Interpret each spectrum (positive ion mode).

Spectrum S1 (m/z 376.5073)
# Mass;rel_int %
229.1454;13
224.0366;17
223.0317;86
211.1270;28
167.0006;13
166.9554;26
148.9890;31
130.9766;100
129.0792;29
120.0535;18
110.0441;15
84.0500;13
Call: Likely inorganic or metal-containing ion. This scan alone may not settle the call. Eluted at 267 s.

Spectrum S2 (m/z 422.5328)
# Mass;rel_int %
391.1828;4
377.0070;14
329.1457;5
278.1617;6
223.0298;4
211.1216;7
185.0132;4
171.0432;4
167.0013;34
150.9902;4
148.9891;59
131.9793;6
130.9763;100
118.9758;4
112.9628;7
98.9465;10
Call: Likely inorganic or metal-containing ion. Eluted at 267 s.

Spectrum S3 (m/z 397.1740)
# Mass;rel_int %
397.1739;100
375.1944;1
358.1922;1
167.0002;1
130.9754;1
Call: Ion formula probably C20H26N2NaO5+. This scan alone may not settle the call. Eluted at 275 s.

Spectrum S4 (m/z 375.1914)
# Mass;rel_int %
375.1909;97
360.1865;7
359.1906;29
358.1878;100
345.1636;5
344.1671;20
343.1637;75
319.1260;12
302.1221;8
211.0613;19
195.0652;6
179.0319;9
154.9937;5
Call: Ion formula probably C20H27N2O5+. This ion alone may not settle the call. Eluted at 279 s.

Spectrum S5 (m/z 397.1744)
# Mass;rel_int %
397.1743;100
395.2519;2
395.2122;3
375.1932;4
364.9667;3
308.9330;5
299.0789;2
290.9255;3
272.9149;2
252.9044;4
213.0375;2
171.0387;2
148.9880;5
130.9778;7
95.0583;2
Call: Ion formula probably C20H26N2NaO5+. This scan alone may not settle the call. Eluted at 279 s.

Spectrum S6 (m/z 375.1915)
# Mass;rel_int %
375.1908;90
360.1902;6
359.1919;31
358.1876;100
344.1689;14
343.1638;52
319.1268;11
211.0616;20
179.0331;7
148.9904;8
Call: Ion formula probably C20H27N2O5+. This ion alone may not settle the call. Eluted at 281 s.

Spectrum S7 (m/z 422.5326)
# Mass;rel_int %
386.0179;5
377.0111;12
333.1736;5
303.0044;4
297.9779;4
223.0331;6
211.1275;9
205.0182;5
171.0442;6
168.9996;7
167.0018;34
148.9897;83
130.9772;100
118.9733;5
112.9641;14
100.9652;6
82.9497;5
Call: Likely inorganic or metal-containing ion. Eluted at 291 s.

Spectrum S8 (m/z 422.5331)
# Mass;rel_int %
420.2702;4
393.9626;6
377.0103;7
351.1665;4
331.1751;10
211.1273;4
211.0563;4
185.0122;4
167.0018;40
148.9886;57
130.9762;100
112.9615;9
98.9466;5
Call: Likely inorganic or metal-containing ion. Eluted at 293 s.

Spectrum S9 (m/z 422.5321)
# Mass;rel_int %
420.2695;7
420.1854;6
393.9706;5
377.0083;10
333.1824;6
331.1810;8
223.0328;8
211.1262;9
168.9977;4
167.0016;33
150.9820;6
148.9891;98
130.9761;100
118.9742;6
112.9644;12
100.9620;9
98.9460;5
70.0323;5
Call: Likely inorganic or metal-containing ion. Eluted at 294 s.

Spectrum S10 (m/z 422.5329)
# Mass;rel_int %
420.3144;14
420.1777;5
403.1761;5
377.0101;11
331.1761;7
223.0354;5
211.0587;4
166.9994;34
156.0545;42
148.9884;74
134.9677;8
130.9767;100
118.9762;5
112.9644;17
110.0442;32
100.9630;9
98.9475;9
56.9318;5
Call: Likely inorganic or metal-containing ion. Eluted at 295 s.

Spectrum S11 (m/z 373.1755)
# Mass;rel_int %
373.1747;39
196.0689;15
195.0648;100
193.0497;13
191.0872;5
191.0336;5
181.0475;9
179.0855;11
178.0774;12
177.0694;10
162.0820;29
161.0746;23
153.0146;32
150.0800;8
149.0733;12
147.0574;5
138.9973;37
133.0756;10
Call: Ion formula probably C20H25N2O5+. This ion alone may not settle the call. Eluted at 340 s.

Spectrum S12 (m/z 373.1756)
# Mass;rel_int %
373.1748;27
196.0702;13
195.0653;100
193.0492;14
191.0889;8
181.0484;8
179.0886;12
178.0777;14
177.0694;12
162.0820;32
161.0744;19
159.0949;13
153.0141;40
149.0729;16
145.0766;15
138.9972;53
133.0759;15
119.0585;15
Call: Ion formula probably C20H25N2O5+. This ion alone may not settle the call. Eluted at 341 s.

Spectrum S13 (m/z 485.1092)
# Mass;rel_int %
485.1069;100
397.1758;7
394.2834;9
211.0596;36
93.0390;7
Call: Likely siloxane background ion. This scan alone may not settle the call. Eluted at 348 s.

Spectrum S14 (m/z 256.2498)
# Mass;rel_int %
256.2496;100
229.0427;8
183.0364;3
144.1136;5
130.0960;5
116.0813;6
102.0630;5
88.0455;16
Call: No annotation. Eluted at 356 s.

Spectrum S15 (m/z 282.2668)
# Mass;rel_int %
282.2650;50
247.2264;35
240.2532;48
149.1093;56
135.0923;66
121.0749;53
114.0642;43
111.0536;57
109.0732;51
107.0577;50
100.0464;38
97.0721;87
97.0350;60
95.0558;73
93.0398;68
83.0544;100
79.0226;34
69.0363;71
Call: No annotation. Eluted at 357 s.

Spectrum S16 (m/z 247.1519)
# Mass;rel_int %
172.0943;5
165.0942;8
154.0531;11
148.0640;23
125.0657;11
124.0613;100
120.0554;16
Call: Not annotated. Eluted at 381 s.

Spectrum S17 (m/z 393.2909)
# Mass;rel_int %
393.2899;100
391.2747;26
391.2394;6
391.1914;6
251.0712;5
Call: Ion formula probably C26H37N2O+. Eluted at 400 s.

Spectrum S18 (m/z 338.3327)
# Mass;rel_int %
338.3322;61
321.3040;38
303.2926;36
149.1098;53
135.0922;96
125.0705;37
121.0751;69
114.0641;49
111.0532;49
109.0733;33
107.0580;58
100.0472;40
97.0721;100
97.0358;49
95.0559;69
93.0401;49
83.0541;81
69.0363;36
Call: Fragments with one fitting formula: 135.0922 C8H11N2+, 125.0705 C6H9N2O+. Eluted at 409 s.

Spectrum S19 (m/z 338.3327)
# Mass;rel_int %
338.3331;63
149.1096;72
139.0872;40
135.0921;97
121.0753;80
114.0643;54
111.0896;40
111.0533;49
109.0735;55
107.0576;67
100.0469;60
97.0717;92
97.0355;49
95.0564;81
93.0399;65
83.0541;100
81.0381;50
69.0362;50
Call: Fragments with one fitting formula: 135.0921 C8H11N2+. Eluted at 411 s.

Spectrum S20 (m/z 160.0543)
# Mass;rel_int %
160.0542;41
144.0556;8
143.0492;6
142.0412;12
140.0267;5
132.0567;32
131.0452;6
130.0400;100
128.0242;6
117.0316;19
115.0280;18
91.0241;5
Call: No annotation. Eluted at 418 s.

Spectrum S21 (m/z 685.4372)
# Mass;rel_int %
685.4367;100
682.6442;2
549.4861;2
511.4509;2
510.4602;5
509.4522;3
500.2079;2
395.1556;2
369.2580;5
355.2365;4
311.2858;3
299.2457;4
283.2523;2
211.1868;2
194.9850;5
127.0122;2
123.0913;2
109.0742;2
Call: The ion is C42H63NaO4P+. This ion alone may not settle the call. Eluted at 421 s.

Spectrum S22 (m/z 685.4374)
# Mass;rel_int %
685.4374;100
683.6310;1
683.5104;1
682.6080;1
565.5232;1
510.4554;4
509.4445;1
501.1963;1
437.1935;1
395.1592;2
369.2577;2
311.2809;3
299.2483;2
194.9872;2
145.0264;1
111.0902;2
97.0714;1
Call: Ion formula probably C37H67O7P2+. This scan alone may not settle the call. Eluted at 423 s.

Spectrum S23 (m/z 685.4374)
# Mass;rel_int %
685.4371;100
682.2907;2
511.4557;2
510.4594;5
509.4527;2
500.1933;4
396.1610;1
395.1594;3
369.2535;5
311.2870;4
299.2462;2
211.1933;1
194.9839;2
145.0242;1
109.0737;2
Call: Ion formula probably C37H67O7P2+. This scan alone may not settle the call. Eluted at 424 s.

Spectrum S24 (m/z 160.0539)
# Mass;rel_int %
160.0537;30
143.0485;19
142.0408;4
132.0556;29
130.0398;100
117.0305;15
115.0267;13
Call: Not annotated. Eluted at 424 s.

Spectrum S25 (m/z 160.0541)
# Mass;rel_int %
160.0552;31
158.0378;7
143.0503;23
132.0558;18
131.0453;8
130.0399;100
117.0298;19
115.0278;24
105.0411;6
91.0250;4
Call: Not annotated. Eluted at 426 s.

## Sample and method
Organism listed for the study: Skin microbe isolates
MS platform: impact HD
Extract: SPE HLB, 100% MeOH elution
Setting: human skin isolate
Medium: TSB
Material: culture extract of skin isolate
Dataset: Human Skin Microbiome Isolates
